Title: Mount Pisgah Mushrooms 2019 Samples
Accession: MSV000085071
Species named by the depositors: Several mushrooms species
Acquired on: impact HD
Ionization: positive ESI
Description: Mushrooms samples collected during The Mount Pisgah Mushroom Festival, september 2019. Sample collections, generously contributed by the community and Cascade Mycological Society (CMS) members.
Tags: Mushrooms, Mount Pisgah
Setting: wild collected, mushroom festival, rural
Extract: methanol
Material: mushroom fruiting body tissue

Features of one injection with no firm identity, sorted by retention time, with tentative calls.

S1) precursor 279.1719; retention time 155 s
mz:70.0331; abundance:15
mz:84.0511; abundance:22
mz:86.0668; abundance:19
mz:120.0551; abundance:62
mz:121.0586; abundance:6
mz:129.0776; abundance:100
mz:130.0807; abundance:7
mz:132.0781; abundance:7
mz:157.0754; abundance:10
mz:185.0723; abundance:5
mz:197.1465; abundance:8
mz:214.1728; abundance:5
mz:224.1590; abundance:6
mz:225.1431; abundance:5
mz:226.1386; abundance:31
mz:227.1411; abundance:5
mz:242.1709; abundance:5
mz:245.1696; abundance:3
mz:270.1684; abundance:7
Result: Unknown.

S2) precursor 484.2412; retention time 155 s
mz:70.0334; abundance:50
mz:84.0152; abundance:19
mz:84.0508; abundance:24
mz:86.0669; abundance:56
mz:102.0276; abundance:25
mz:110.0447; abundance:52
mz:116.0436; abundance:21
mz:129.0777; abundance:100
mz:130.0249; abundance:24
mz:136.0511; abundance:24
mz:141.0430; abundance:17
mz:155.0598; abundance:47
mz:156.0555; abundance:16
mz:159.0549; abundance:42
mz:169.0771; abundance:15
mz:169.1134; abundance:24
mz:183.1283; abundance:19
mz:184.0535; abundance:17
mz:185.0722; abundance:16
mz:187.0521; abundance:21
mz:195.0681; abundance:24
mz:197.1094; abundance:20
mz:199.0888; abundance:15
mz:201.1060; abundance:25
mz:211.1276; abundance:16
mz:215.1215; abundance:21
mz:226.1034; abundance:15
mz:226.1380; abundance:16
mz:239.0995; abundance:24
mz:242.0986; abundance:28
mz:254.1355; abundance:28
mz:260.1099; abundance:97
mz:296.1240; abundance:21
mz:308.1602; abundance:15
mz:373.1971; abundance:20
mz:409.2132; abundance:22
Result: By mass alone: 156.0555 C9H6N3+.

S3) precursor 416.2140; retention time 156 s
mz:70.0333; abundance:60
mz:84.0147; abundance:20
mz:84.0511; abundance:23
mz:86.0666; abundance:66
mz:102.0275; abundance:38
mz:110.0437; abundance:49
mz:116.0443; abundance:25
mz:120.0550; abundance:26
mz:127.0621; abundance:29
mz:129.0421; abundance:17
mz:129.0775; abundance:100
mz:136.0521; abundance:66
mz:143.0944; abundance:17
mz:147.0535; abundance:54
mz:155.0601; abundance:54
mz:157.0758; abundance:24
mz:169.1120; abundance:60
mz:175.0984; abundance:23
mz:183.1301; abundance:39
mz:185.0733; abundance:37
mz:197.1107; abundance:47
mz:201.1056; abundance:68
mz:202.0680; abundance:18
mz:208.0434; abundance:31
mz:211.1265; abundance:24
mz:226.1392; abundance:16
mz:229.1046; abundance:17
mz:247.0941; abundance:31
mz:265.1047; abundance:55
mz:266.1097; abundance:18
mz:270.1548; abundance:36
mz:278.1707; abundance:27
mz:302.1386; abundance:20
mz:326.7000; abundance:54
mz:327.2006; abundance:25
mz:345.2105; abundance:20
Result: Mass differences fit C6H10O4 to 270.1548. By mass alone: 157.0758 C10H9N2+, 120.0550 C6H6N3+.

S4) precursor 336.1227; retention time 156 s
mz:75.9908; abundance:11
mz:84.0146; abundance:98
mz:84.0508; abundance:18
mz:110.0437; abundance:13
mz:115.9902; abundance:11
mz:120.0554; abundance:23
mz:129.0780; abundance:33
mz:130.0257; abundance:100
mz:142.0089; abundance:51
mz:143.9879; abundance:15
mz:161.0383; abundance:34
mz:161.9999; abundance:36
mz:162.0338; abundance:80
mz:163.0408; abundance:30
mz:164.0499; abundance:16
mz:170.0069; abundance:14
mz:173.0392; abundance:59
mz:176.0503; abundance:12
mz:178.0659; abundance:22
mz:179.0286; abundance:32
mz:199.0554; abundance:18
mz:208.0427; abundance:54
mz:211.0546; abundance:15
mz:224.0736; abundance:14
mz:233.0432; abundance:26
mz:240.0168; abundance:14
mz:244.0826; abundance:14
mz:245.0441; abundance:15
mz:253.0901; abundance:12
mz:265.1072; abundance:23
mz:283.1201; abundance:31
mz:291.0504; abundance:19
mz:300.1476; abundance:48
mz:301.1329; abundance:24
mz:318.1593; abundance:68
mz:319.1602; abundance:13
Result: By mass alone: 120.0554 C6H6N3+.

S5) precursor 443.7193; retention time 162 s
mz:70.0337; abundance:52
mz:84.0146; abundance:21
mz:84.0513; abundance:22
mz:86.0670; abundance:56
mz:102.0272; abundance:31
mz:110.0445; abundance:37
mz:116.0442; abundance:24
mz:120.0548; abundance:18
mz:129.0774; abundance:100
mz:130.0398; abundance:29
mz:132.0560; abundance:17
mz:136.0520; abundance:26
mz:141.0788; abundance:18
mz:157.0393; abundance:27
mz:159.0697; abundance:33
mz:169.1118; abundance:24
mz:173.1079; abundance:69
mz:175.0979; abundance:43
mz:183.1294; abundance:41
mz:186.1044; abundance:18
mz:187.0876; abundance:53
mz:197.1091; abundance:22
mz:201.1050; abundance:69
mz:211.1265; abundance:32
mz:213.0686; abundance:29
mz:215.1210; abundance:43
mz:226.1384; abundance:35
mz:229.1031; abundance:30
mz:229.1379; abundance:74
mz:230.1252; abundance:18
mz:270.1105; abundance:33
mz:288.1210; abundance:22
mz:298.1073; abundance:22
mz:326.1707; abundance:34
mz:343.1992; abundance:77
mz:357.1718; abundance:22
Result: By mass alone: 130.0398 C7H4N3+, 120.0548 C6H6N3+.

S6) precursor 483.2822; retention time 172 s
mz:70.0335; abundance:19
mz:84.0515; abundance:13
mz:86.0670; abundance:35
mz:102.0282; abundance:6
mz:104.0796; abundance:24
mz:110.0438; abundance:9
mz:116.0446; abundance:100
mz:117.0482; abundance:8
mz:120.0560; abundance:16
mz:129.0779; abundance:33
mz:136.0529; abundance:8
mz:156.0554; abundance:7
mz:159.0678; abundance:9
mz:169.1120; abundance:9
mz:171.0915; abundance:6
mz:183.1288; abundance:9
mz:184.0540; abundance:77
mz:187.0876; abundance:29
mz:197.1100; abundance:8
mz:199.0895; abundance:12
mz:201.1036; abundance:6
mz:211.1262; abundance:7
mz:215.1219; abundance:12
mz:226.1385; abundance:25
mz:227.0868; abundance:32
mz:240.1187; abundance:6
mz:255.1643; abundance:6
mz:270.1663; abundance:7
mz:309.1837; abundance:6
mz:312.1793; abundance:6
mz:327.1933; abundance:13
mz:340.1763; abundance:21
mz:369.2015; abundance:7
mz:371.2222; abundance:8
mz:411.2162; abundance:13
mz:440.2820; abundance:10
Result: By mass alone: 171.0915 C11H11N2+, 156.0554 C9H6N3+.

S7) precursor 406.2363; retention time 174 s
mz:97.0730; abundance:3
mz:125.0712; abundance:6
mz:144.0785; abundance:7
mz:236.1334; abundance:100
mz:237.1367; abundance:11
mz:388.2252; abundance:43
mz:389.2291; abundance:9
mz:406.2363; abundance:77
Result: Mass differences fit H2O to 388.2252. By mass alone: 125.0712 C6H9N2O+.

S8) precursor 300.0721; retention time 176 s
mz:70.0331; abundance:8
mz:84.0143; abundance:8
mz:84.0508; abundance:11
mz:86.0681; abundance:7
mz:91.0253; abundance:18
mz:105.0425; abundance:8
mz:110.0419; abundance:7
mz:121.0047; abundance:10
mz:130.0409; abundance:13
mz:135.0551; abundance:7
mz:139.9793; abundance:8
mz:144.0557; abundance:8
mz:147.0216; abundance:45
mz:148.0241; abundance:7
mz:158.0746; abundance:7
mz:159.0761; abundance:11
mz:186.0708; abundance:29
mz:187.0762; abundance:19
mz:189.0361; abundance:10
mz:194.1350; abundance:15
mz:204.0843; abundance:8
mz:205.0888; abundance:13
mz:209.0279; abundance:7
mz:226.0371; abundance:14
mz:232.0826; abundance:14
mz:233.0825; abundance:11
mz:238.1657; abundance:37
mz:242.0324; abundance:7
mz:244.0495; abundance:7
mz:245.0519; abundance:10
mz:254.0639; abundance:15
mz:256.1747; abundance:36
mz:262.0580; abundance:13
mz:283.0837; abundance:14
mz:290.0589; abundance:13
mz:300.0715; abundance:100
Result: By mass alone: 159.0761 C6H11N2O3+.

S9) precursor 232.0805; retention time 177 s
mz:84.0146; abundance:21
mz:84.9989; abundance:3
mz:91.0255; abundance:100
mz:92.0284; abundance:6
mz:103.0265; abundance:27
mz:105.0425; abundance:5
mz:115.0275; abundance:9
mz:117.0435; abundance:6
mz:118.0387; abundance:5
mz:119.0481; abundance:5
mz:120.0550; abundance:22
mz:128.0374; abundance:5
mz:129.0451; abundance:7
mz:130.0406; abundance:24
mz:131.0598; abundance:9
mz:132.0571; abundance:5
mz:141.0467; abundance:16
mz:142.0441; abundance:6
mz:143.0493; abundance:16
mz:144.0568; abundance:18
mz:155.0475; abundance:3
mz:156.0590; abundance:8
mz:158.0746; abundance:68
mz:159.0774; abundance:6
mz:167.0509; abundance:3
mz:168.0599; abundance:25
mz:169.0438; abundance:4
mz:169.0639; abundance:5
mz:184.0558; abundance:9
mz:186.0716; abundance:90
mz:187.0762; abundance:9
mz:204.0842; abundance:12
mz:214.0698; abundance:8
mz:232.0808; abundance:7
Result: Mass differences fit CO to 204.0842. By mass alone: 131.0598 C8H7N2+, 120.0550 C6H6N3+.

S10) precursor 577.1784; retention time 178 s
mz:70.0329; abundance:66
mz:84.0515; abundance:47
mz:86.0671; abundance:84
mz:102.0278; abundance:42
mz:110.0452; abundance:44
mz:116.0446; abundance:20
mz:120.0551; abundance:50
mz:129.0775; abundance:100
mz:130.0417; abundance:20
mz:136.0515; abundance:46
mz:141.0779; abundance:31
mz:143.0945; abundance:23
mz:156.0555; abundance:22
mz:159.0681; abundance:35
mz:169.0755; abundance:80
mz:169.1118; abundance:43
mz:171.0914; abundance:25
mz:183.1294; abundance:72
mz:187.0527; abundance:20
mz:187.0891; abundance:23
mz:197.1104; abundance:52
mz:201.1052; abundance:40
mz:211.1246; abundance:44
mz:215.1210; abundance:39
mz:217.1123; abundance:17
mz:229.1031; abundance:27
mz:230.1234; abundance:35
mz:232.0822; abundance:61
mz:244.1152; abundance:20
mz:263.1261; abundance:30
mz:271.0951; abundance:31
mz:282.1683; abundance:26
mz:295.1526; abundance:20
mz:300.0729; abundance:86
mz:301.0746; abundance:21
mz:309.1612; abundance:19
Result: By mass alone: 171.0914 C11H11N2+, 156.0555 C9H6N3+, 120.0551 C6H6N3+.

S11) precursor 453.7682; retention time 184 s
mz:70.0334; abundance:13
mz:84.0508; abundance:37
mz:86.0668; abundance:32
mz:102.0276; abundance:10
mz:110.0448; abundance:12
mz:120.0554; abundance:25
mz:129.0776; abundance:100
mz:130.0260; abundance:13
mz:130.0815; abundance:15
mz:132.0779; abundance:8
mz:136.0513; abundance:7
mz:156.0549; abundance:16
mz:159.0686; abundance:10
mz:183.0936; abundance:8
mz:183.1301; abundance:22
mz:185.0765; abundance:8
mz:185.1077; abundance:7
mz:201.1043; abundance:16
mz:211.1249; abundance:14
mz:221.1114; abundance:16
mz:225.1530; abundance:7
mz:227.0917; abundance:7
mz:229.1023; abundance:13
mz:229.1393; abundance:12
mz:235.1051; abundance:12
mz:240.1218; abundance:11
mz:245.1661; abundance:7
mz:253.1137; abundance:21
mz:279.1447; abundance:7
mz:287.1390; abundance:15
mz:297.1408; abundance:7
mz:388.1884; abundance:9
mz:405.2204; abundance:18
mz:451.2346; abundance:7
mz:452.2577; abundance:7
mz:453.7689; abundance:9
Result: By mass alone: 156.0549 C9H6N3+, 120.0554 C6H6N3+.

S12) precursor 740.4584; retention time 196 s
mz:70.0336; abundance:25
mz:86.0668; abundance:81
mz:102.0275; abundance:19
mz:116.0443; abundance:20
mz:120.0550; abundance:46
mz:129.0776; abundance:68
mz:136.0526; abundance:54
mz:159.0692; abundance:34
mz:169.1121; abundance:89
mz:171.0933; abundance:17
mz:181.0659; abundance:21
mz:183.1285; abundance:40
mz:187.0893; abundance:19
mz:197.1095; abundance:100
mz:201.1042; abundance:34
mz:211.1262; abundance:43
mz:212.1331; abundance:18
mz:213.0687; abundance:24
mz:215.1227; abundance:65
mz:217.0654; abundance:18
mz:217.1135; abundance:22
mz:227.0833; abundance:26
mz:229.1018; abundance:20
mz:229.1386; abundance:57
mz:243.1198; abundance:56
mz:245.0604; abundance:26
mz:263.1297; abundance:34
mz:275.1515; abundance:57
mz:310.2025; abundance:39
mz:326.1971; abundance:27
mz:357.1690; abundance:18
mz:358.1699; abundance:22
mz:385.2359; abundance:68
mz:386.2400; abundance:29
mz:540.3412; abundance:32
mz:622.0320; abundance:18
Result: By mass alone: 120.0550 C6H6N3+.

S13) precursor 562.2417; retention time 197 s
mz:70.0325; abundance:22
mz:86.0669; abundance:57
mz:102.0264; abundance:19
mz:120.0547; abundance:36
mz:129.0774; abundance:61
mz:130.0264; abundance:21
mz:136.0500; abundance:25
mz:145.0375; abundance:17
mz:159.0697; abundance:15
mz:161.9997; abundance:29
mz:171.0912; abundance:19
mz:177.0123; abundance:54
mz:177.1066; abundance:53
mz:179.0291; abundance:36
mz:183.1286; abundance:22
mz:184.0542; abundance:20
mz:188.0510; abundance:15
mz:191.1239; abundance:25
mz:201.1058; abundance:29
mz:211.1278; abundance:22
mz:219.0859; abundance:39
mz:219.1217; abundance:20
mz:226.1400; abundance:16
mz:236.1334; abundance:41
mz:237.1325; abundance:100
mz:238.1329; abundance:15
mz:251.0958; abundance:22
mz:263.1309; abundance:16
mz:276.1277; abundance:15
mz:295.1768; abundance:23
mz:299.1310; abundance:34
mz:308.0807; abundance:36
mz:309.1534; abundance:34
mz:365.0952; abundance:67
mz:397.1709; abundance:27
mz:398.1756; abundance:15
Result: By mass alone: 171.0912 C11H11N2+, 120.0547 C6H6N3+.

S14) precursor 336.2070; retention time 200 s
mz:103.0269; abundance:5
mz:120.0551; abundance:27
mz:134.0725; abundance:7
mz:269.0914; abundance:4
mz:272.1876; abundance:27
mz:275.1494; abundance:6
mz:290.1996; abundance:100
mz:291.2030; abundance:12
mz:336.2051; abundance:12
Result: Mass differences fit CH2O2 to 290.1996. By mass alone: 120.0551 C6H6N3+.

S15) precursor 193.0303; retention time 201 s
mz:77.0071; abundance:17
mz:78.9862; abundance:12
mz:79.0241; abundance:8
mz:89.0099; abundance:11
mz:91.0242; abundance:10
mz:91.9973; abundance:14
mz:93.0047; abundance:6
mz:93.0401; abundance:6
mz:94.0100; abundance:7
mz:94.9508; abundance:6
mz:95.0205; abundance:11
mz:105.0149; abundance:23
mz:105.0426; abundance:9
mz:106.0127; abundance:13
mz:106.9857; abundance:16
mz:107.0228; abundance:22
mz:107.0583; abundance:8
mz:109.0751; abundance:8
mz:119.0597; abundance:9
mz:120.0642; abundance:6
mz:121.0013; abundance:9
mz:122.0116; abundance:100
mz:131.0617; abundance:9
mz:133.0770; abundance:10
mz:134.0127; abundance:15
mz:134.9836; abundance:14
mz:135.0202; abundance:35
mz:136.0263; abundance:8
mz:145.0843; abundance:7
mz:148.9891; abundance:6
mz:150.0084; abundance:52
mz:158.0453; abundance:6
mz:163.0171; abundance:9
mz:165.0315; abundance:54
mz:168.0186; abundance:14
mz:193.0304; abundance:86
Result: By mass alone: 119.0597 C7H7N2+.

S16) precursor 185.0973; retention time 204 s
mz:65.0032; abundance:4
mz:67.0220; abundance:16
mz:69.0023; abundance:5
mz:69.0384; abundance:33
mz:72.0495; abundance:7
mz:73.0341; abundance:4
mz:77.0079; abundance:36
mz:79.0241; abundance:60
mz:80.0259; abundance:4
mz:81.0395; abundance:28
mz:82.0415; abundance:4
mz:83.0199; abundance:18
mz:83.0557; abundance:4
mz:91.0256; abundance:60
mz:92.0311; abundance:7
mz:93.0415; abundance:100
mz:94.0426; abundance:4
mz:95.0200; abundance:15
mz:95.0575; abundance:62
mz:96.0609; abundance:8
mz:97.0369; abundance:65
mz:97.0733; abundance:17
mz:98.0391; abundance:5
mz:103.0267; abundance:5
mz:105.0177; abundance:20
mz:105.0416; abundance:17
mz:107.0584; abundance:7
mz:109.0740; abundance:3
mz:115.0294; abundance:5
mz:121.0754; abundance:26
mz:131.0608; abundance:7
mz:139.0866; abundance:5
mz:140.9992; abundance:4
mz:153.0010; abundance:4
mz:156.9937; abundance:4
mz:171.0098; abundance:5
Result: Unassigned.
